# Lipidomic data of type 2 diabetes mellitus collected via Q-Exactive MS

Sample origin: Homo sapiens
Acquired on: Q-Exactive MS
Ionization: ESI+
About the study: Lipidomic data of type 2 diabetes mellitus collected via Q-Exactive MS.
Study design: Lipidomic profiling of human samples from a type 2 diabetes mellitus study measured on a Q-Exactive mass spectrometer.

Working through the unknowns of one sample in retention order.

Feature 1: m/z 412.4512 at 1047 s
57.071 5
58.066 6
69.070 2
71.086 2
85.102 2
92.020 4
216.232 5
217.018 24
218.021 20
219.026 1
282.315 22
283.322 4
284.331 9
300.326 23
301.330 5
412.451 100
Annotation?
Ion C27H58NO+, likely [M]+ of C27H58NO; structure open.

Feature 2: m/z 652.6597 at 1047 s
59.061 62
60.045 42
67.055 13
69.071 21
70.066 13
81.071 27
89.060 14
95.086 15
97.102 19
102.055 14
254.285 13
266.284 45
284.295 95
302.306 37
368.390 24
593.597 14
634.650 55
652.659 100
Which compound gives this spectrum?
Ion C42H86NO3+, likely [M+H]+ of C42H85NO3; structure open. Estimated probability 0.98.
Peaks:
  60.045 = C2H6NO+
  67.055 = C5H7+
  69.071 = C5H9+
  70.066 = C4H8N+
  81.071 = C6H9+
  95.086 = C7H11+
  97.102 = C7H13+
  102.055 = C4H8NO2+
  254.285 = C17H36N+
  284.295 = C18H38NO+
  302.306 = C18H40NO2+
  368.390 = C24H50NO+
  634.650 = C42H84NO2+ loss of H2O
  652.659 = C42H86NO3+ precursor

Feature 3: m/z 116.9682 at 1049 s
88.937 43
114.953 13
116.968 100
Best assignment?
Reads as inorganic or metal-containing ion. Estimated probability 0.80.

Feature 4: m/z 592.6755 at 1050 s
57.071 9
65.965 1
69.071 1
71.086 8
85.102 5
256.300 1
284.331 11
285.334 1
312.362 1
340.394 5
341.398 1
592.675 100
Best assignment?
Ion formula C41H86N+; adduct and structure open. Estimated probability 0.97.
Peaks:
  57.071 = C4H9+
  69.071 = C5H9+
  71.086 = C5H11+
  85.102 = C6H13+
  592.675 = C41H86N+ precursor

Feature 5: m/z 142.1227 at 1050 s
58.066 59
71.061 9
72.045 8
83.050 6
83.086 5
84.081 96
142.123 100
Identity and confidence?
Ion C8H16NO+, likely [M+H]+ of C8H15NO; structure open. Estimated probability 0.72.
Peaks:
  58.066 = C3H8N+ loss of C5H8O
  72.045 = C3H6NO+ loss of C5H10
  83.050 = C5H7O+ loss of C3H9N
  83.086 = C6H11+ loss of C2H5NO
  84.081 = C5H10N+ loss of C3H6O
  142.123 = C8H16NO+ precursor

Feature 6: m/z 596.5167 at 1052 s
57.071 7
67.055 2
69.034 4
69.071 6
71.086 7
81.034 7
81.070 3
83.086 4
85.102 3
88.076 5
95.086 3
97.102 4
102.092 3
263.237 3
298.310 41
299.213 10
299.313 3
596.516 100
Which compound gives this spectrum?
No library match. No confident formula. Small ions: 102.092 C5H12NO+, 97.102 C7H13+, 95.086 C7H11+, 88.076 C4H10NO+, 85.102 C6H13+, 83.086 C6H11+, 81.070 C6H9+, 81.034 C5H5O+, 71.086 C5H11+.

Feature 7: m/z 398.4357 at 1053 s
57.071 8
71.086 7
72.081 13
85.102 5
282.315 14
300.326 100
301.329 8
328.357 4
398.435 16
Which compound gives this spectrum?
Ion formula C26H56NO+; adduct and structure open.

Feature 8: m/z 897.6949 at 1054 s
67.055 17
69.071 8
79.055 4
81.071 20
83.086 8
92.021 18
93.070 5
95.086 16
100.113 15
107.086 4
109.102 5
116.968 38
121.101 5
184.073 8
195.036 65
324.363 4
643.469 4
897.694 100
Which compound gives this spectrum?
Tentative composition C57H94NaO6+. This scan alone may not settle the call.

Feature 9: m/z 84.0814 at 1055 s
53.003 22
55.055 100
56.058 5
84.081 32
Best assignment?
Tentative composition C5H10N+. Estimated probability 0.85.
Peaks:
  55.055 = C4H7+ loss of CH3N
  84.081 = C5H10N+ precursor

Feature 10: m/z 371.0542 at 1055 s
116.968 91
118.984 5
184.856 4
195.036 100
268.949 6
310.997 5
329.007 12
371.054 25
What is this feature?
Reads as metal adduct ion. Estimated probability 0.78.

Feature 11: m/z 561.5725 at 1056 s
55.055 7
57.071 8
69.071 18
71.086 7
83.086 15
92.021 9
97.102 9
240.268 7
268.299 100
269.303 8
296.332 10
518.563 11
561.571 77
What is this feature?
Tentative composition C37H73N2O+.

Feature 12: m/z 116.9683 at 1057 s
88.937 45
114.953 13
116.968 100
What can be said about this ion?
Reads as inorganic or metal-containing ion. Estimated probability 0.80.

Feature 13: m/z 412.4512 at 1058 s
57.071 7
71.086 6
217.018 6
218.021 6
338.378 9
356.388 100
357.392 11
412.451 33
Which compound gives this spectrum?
Ion formula C27H58NO+; adduct and structure open.

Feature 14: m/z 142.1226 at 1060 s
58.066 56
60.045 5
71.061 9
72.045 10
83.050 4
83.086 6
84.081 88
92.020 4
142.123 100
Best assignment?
Ion C8H16NO+, likely [M+H]+ of C8H15NO; structure open. Estimated probability 0.72.
Peaks:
  58.066 = C3H8N+ loss of C5H8O
  60.045 = C2H6NO+ loss of C6H10
  72.045 = C3H6NO+ loss of C5H10
  83.050 = C5H7O+ loss of C3H9N
  83.086 = C6H11+ loss of C2H5NO
  84.081 = C5H10N+ loss of C3H6O
  142.123 = C8H16NO+ precursor

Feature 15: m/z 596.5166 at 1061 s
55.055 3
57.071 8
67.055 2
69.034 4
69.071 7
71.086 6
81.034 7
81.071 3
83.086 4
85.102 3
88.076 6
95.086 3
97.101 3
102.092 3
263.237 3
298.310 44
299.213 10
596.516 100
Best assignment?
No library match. No confident formula. Small ions: 102.092 C5H12NO+, 97.101 C7H13+, 95.086 C7H11+, 88.076 C4H10NO+, 85.102 C6H13+, 83.086 C6H11+, 81.071 C6H9+, 81.034 C5H5O+, 71.086 C5H11+, 69.034 C4H5O+, 67.055 C5H7+.
